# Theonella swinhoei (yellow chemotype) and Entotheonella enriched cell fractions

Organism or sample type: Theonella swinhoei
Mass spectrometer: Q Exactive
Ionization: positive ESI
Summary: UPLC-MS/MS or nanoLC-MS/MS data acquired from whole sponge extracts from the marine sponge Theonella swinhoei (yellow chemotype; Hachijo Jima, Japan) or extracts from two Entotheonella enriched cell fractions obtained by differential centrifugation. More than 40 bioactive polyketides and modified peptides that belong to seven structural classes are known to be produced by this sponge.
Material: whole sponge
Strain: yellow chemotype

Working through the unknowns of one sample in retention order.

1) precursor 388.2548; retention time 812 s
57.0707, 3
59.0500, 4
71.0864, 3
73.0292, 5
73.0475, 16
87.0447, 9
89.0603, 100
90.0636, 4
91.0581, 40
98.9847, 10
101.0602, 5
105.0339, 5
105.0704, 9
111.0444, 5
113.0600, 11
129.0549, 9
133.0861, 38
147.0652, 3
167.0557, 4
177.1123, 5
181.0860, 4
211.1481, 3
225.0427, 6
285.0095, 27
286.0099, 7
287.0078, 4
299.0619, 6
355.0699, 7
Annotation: Small ions: 129.0549 C6H9O3+, 113.0600 C6H9O2+, 111.0444 C6H7O2+, 105.0704 C8H9+, 89.0603 C4H9O2+, 87.0447 C4H7O2+.

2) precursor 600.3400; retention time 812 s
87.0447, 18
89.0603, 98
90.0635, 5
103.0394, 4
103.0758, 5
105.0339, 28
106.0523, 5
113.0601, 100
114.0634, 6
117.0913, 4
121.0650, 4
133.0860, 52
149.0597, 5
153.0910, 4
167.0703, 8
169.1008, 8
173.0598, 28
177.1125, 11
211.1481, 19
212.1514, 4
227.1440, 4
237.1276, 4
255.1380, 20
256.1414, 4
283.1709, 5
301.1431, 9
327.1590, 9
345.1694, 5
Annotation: Small ions: 113.0601 C6H9O2+, 103.0758 C5H11O2+, 89.0603 C4H9O2+, 87.0447 C4H7O2+.

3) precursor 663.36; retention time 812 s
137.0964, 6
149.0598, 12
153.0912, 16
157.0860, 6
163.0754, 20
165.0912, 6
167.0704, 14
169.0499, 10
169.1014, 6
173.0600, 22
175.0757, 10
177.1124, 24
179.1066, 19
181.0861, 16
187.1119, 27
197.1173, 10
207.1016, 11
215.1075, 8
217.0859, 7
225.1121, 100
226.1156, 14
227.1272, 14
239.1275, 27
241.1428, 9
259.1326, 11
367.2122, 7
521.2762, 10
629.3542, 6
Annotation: Small ions: 169.1014 C13H13+, 137.0964 C9H13O+.

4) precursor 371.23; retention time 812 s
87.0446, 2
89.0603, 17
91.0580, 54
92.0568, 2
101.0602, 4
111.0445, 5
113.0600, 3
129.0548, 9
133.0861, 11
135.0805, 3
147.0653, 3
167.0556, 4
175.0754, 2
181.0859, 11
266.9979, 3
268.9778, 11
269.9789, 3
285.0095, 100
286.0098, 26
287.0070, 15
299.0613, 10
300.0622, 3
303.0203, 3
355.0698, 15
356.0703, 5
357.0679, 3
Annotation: Reads as siloxane background ion.

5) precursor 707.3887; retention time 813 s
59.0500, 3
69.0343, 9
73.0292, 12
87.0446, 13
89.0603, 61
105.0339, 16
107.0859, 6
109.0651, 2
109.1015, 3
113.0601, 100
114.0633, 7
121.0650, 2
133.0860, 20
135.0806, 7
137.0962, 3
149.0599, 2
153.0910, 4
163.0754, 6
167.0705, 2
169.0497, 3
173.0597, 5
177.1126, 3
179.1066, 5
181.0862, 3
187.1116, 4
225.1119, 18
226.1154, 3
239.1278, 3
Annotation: Small ions: 135.0806 C9H11O+, 113.0601 C6H9O2+, 107.0859 C8H11+, 89.0603 C4H9O2+, 87.0446 C4H7O2+, 73.0292 C3H5O2+, 69.0343 C4H5O+.

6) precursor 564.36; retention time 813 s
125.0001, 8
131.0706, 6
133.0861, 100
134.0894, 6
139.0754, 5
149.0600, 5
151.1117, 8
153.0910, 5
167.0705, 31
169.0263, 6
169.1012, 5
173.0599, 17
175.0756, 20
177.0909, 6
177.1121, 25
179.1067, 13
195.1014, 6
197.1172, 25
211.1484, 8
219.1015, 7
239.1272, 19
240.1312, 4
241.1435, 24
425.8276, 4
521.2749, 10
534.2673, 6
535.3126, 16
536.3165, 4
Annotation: Small ions: 131.0706 C6H11O3+.

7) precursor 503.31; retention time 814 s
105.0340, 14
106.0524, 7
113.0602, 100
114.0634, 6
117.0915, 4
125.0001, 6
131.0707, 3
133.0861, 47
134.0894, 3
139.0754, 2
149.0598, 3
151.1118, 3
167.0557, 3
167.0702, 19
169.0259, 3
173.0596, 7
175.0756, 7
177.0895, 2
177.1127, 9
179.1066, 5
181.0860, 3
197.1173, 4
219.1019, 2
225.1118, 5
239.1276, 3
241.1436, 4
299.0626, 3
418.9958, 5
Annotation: Small ions: 113.0602 C6H9O2+.

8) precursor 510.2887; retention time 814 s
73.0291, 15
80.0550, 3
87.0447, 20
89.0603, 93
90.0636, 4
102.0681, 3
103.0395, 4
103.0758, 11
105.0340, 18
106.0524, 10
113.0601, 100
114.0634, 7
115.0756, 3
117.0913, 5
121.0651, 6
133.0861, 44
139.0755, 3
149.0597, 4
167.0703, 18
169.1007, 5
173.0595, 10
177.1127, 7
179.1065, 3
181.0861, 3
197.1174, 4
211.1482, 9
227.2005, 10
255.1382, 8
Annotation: Small ions: 121.0651 C8H9O+, 113.0601 C6H9O2+, 103.0758 C5H11O2+, 89.0603 C4H9O2+, 87.0447 C4H7O2+, 73.0291 C3H5O2+.

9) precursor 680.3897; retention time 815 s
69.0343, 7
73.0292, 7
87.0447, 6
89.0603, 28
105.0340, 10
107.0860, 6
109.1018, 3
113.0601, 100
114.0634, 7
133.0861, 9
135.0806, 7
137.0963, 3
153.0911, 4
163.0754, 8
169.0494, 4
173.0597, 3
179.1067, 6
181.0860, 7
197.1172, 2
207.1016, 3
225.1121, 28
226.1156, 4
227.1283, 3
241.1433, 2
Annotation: Small ions: 135.0806 C9H11O+, 113.0601 C6H9O2+, 107.0860 C8H11+, 89.0603 C4H9O2+, 87.0447 C4H7O2+, 73.0292 C3H5O2+, 69.0343 C4H5O+.

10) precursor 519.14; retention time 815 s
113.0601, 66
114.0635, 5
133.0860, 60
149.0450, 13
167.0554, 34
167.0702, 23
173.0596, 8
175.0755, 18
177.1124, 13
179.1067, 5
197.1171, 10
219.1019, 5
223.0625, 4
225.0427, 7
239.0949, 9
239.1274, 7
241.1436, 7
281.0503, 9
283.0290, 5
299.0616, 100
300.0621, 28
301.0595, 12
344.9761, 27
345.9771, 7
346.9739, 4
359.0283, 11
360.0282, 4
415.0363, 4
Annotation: Small ions: 149.0450 C5H9O5+, 113.0601 C6H9O2+.

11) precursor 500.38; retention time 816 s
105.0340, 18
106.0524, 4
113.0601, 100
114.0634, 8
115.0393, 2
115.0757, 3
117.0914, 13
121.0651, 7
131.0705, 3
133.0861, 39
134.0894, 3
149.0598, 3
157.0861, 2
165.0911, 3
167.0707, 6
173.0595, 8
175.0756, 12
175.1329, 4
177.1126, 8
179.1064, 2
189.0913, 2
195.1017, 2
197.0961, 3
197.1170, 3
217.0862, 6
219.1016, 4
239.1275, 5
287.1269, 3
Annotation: Small ions: 121.0651 C8H9O+, 117.0914 C6H13O2+, 113.0601 C6H9O2+.

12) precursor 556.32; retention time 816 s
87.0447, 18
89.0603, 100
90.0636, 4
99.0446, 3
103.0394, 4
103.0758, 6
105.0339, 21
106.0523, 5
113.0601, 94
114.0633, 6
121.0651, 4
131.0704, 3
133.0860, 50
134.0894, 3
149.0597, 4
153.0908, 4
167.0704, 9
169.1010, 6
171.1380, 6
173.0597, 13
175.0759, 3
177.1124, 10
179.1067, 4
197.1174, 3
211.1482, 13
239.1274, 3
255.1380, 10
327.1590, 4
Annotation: Small ions: 113.0601 C6H9O2+, 103.0758 C5H11O2+, 89.0603 C4H9O2+, 87.0447 C4H7O2+.

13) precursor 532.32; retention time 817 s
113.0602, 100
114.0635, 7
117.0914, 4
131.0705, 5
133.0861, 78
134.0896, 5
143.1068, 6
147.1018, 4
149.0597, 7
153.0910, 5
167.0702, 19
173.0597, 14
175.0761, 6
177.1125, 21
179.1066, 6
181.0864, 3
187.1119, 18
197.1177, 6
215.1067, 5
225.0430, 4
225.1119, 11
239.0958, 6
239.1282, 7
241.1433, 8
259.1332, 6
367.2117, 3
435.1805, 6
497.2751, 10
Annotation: Small ions: 113.0602 C6H9O2+.

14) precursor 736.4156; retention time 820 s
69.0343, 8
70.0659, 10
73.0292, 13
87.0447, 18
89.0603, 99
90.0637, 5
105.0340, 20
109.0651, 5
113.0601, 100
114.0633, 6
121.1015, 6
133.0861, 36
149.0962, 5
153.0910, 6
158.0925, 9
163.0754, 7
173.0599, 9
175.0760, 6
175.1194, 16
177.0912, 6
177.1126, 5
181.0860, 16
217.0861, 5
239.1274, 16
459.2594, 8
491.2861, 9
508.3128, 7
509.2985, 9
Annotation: Small ions: 121.1015 C9H13+, 113.0601 C6H9O2+, 89.0603 C4H9O2+, 87.0447 C4H7O2+, 73.0292 C3H5O2+, 70.0659 C4H8N+, 69.0343 C4H5O+.

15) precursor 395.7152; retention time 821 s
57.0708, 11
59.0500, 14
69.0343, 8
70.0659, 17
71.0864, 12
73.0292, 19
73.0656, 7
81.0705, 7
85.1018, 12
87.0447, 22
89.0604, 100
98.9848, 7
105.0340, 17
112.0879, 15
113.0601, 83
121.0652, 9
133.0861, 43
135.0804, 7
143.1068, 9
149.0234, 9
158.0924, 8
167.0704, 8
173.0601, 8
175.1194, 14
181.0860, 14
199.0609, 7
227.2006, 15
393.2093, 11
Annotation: Small ions: 121.0652 C8H9O+, 113.0601 C6H9O2+, 112.0879 C5H10N3+, 89.0604 C4H9O2+, 87.0447 C4H7O2+, 85.1018 C6H13+, 81.0705 C6H9+, 73.0656 C4H9O+, 73.0292 C3H5O2+, 71.0864 C5H11+, 70.0659 C4H8N+, 69.0343 C4H5O+.
